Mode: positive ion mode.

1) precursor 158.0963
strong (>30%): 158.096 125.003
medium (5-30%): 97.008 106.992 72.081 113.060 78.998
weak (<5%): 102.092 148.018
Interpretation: Formula: undetermined. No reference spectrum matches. Observed at 5.0 min.

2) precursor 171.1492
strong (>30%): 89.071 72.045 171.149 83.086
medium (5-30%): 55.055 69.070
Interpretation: Ion C9H19N2O+, likely [M+H]+ of C9H18N2O; structure open. (p = 0.90). Observed at 5.1 min.
Possible structures for C9H18N2O [M+H]+ (probability): 3-Cyclohexyl-1,1-dimethylurea, CN(C)C(=O)NC1CCCCC1, p=28% | not listed, p=72%
Peak assignments: 55.055 C4H7+ | 69.070 C5H9+ | 72.045 C3H6NO+ | 83.086 C6H11+ | 89.071 C3H9N2O+ | 171.149 precursor

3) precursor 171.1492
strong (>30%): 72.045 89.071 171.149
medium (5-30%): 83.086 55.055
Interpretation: Ion C9H19N2O+, likely [M+H]+ of C9H18N2O; structure open. (p = 0.89). Observed at 5.1 min.
Possible structures for C9H18N2O [M+H]+ (probability): 3-Cyclohexyl-1,1-dimethylurea, CN(C)C(=O)NC1CCCCC1, p=28% | not listed, p=72%
Peak assignments: 55.055 C4H7+ | 72.045 C3H6NO+ | 83.086 C6H11+ | 89.071 C3H9N2O+ | 171.149 precursor

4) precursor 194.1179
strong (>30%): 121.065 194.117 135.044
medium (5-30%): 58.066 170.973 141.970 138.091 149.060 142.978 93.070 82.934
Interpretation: Ion C11H16NO2+, likely [M+H]+ of C11H15NO2; structure open. (p = 0.73). Observed at 5.0 min.
Peak assignments: 58.066 C3H8N+ | 93.070 C7H9+ | 121.065 C8H9O+ | 135.044 C8H7O2+ | 138.091 C8H12NO+ | 149.060 C9H9O2+ | 194.117 precursor

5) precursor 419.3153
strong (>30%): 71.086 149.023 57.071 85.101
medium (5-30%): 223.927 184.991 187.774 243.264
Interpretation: Ion C26H43O4+, likely [M+H]+ of C26H42O4; structure open. (p = 0.97). Observed at 5.1 min.
Possible structures for C26H42O4 [M+H]+ (probability): Diisononyl phthalate, CC(C)CCCCCCOC(=O)c1ccccc1C(=O)OCCCCCCC(C)C, p=30% | Bis(3,5,5-trimethylhexyl) phthalate, CC(CCOC(=O)c1ccccc1C(=O)OCCC(C)CC(C)(C)C)CC(C)(C)C, p=5% | bis(2,4-dimethylheptyl) benzene-1,2-dicarboxylate, CCCC(C)CC(C)COC(=O)c1ccccc1C(=O)OCC(C)CC(C)CCC, p=3% | not listed, p=62%
Peak assignments: 57.071 C4H9+ | 71.086 C5H11+ | 85.101 C6H13+ | 149.023 C8H5O3+

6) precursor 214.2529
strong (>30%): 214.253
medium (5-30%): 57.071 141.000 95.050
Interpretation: The ion is C14H32N+. Observed at 5.1 min.

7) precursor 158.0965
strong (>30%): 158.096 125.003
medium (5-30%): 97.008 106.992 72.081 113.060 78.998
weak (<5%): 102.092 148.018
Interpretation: Ion formula probably C11H12N+. May be an in-source fragment. Some main peaks are unassigned, so the spectrum may be mixed. Observed at 5.1 min.

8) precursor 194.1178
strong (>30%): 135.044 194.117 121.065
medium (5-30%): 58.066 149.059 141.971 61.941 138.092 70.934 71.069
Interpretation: Ion C11H16NO2+, likely [M+H]+ of C11H15NO2; structure open. (p = 0.72). Observed at 5.3 min.
Peak assignments: 58.066 C3H8N+ | 121.065 C8H9O+ | 135.044 C8H7O2+ | 138.092 C8H12NO+ | 149.059 C9H9O2+ | 194.117 precursor

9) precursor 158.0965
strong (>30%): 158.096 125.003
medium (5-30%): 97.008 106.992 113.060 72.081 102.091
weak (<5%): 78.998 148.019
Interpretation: Formula: undetermined. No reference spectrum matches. Observed at 5.2 min.

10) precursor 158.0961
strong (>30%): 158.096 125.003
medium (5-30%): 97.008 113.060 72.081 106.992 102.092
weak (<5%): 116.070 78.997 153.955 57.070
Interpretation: Ion formula probably C11H12N+. May be an in-source fragment. Observed at 5.3 min.

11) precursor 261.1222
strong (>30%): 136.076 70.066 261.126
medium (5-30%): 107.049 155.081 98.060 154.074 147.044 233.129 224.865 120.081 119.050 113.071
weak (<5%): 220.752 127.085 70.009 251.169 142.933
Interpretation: By mass alone: 155.081 C7H11N2O2+, 136.076 C8H10NO+, 120.081 C8H10N+, 113.071 C5H9N2O+, 107.049 C7H7O+, 98.060 C5H8NO+. Commonly read as 136.076 (tyrosine immonium), though other structures fit. Formula: undetermined. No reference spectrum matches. Observed at 5.0 min.

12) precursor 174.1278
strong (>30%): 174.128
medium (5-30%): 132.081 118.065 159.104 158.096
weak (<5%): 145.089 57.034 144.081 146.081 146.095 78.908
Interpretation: Likely 2,2,4-Trimethyl-1,2-dihydroquinoline, CC1=CC(C)(C)Nc2ccccc21 (C12H15N, [M+H]+). Class: Quinolines and derivatives. (p = 0.85). Observed at 5.3 min.
Possible structures for C12H15N [M+H]+ (probability): 2,2,4-Trimethyl-1,2-dihydroquinoline, CC1=CC(C)(C)Nc2ccccc21, p=85% | not listed, p=15%
Peak assignments: 118.065 C8H8N+ | 132.081 C9H10N+ | 144.081 C10H10N+ | 145.089 C10H11N+• | 158.096 C11H12N+ | 159.104 C11H13N+• | 174.128 precursor

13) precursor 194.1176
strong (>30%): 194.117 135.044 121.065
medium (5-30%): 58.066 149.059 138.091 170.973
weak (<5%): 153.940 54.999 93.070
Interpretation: Ion C11H16NO2+, likely [M+H]+ of C11H15NO2; structure open. (p = 0.72). Observed at 5.2 min.
Peak assignments: 58.066 C3H8N+ | 93.070 C7H9+ | 121.065 C8H9O+ | 135.044 C8H7O2+ | 138.091 C8H12NO+ | 149.059 C9H9O2+ | 194.117 precursor

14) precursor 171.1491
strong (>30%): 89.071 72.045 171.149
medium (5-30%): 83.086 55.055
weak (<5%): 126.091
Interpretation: Ion C9H19N2O+, likely [M+H]+ of C9H18N2O; structure open. (p = 0.90). Observed at 5.2 min.
Possible structures for C9H18N2O [M+H]+ (probability): 3-Cyclohexyl-1,1-dimethylurea, CN(C)C(=O)NC1CCCCC1, p=28% | not listed, p=72%
Peak assignments: 55.055 C4H7+ | 72.045 C3H6NO+ | 83.086 C6H11+ | 89.071 C3H9N2O+ | 126.091 C7H12NO+ | 171.149 precursor

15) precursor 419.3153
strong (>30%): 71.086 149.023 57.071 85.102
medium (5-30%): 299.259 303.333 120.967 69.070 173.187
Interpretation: Ion C26H43O4+, likely [M+H]+ of C26H42O4; structure open. Class: Benzene and substituted derivatives. (p = 0.96). Observed at 5.3 min.
Possible structures for C26H42O4 [M+H]+ (probability): Diisononyl phthalate, CC(C)CCCCCCOC(=O)c1ccccc1C(=O)OCCCCCCC(C)C, p=30% | Bis(3,5,5-trimethylhexyl) phthalate, CC(CCOC(=O)c1ccccc1C(=O)OCCC(C)CC(C)(C)C)CC(C)(C)C, p=5% | bis(2,4-dimethylheptyl) benzene-1,2-dicarboxylate, CCCC(C)CC(C)COC(=O)c1ccccc1C(=O)OCC(C)CC(C)CCC, p=3% | not listed, p=62%
Peak assignments: 57.071 C4H9+ | 69.070 C5H9+ | 71.086 C5H11+ | 85.102 C6H13+ | 149.023 C8H5O3+ | 299.259 C18H35O3+

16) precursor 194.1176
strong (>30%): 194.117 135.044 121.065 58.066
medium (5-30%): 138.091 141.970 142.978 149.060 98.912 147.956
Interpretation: Ion C11H16NO2+, likely [M+H]+ of C11H15NO2; structure open. (p = 0.73). Observed at 5.2 min.
Peak assignments: 58.066 C3H8N+ | 121.065 C8H9O+ | 135.044 C8H7O2+ | 138.091 C8H12NO+ | 149.060 C9H9O2+ | 194.117 precursor

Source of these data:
Source: Bacillus subtilis
Instrument: Q Exactive HF
Preparation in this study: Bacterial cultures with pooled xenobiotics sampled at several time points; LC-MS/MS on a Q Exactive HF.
Method: Q Exactive HF
Time: time point 9
Study: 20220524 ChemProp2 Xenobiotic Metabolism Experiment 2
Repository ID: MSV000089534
